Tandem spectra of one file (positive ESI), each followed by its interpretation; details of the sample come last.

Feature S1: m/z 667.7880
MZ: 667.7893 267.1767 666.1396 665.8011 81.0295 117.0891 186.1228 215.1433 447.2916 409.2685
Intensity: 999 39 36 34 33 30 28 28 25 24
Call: Reads as inorganic or metal-containing ion. A better scan would help confirm this. (p = 0.78). tR 10.1 min.

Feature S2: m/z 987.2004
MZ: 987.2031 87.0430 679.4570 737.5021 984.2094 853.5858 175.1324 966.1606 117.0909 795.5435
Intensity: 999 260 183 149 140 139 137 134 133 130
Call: Small ions: 117.0909 C6H13O2+, 87.0430 C4H7O2+. tR 10.1 min.

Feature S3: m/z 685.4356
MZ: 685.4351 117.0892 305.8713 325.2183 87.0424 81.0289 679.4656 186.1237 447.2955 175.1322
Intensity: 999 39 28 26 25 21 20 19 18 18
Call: Tentative composition C42H63NaO4P+. Another ion of the same compound would help confirm this. tR 10.3 min.

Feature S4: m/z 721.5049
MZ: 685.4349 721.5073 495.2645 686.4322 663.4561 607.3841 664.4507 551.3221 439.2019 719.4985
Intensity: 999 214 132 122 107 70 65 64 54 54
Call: Tentative composition C44H70N2O4P+. Another ion of the same compound would help confirm this. Some main peaks are unassigned, so the spectrum may be mixed. tR 10.3 min.

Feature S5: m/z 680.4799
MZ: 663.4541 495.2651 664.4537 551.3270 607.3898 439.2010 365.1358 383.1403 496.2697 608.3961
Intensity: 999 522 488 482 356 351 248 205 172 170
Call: [M+NH4]+ of C42H63O4P, probably Tris(2,4-di-tert-butylphenyl)phosphate, CC(C)(C)c1ccc(OP(=O)(Oc2ccc(C(C)(C)C)cc2C(C)(C)C)Oc2ccc(C(C)(C)C)cc2C(C)(C)C)c(C(C)(C)C)c1. Class: Organic phosphoric acids and derivatives. (p = 0.76). tR 10.3 min.
Candidates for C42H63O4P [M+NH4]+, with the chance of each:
- Tris(2,4-di-tert-butylphenyl)phosphate, CC(C)(C)c1ccc(OP(=O)(Oc2ccc(C(C)(C)C)cc2C(C)(C)C)Oc2ccc(C(C)(C)C)cc2C(C)(C)C)c(C(C)(C)C)c1 76%
- other 24%
Assigned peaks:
- 383.1403 C22H24O4P+
- 439.2010 C26H32O4P+
- 495.2651 C30H40O4P+
- 551.3270 C34H48O4P+
- 607.3898 C38H56O4P+ (loss of C4H11N)
- 663.4541 C42H64O4P+ (loss of NH3)
- 664.4537 C42H65O4P+•

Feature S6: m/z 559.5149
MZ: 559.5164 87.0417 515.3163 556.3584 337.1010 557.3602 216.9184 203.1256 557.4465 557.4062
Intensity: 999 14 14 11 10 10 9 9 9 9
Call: Ion formula C34H68N2NaO2+; adduct and structure open. Another ion of the same compound would help confirm this. tR 10.4 min.

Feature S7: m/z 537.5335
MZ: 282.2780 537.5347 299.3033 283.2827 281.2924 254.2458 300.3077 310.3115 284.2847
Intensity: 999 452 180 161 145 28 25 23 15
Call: Tentatively N-[2-(hexadecanoylamino)ethyl]hexadecanamide, CCCCCCCCCCCCCCCC(=O)NCCNC(=O)CCCCCCCCCCCCCCC or a related isomer (C34H68N2O2, [M+H]+). (p = 0.68). tR 10.5 min.
Candidates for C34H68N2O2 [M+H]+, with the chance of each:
- N-[2-(hexadecanoylamino)ethyl]hexadecanamide, CCCCCCCCCCCCCCCC(=O)NCCNC(=O)CCCCCCCCCCCCCCC 68%
- other 32%
Assigned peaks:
- 281.2924 C18H37N2+
- 282.2780 C18H36NO+
- 299.3033 C18H39N2O+
- 537.5347 precursor

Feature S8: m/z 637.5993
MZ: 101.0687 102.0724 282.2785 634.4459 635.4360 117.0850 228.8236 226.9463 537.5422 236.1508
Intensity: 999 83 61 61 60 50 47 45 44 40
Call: Reads as inorganic or metal-containing ion. A better scan would help confirm this. (p = 0.78). tR 10.5 min.

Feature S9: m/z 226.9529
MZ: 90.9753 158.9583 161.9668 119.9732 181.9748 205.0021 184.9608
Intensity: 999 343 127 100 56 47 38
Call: Reads as inorganic or metal-containing ion. (p = 0.80). tR 10.7 min.

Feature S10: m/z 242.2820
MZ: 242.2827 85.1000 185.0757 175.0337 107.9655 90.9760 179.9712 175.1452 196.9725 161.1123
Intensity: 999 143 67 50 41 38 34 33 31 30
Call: Tentative composition C16H36N+. A better scan would help confirm this. tR 10.7 min.

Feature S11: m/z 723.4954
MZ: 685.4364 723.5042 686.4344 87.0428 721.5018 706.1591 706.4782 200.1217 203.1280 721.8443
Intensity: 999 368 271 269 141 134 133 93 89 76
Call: Small ions: 87.0428 C4H7O2+. tR 10.7 min.

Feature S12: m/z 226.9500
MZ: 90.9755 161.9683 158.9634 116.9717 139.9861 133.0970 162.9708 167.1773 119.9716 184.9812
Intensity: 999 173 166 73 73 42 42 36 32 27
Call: Reads as inorganic or metal-containing ion. (p = 0.80). tR 10.7 min.

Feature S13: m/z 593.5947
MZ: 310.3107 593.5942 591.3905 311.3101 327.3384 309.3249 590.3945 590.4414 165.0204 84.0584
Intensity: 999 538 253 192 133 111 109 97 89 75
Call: C38H77N2O2+; most likely C38H76N2O2 as [M+H]+. No structure assigned. (p = 0.74). tR 10.9 min.
Candidates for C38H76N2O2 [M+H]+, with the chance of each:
- CCCCCCCCCCCCCCCCCC(=O)NCCNC(=O)CCCCCCCCCCCCCCCCC 43%
- CC(C)CCCCCCCCCCCCCCC(=O)NCCNC(=O)CCCCCCCCCCCCCCC(C)C 9%
- other 48%
Assigned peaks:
- 309.3249 C20H41N2+
- 310.3107 C20H40NO+
- 593.5942 precursor

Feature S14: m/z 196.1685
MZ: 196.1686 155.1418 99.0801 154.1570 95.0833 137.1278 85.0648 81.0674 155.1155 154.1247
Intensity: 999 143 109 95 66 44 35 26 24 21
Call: Ion formula C12H22NO+; adduct and structure open. A better scan would help confirm this. (p = 0.96). tR 11.0 min.
Assigned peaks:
- 85.0648 C5H9O+
- 99.0801 C6H11O+ (loss of C6H11N)
- 154.1570 C10H20N+ (loss of C2H2O)
- 155.1418 C10H19O+ (loss of C2H3N)
- 196.1686 precursor

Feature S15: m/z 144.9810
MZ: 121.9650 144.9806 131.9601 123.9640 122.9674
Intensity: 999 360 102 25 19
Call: Reads as inorganic or metal-containing ion. (p = 0.80). tR 11.0 min.

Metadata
Organism or sample type: Homo sapiens
Acquired on: maXis
Material: feces
Data set: Danone fermentation study
Keywords: fecal, fermentation, fermented foods
